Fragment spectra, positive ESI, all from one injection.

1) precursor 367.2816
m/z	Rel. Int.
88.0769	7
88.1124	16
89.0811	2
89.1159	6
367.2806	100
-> Ion formula C20H40NaO4+; adduct and structure open. This ion alone may not settle the call. tR 3.4 min.

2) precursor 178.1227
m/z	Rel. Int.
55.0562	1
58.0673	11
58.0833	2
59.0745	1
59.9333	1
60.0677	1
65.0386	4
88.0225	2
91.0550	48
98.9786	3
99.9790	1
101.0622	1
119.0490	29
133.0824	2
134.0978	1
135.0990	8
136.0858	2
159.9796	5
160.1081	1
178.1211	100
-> Mass differences fit C3H9N to 119.0490. By mass alone: 91.0550 C7H7+, 65.0386 C5H5+. Tentative formulas, best first: C11H16NO+ (score 0.45, explains 38%). tR 3.5 min.

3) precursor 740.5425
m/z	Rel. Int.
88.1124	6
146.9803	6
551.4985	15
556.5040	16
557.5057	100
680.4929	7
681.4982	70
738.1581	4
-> By mass alone: 88.1124 C5H14N+. Tentative formulas, best first: C45H74NO7+ (score 0.10, explains 94%). tR 5.8 min.

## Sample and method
Preparation in this study: Serum lipid extraction.
Material: lipid standards
Method: LC-QTOF positive mode
Run type: standard
Dataset: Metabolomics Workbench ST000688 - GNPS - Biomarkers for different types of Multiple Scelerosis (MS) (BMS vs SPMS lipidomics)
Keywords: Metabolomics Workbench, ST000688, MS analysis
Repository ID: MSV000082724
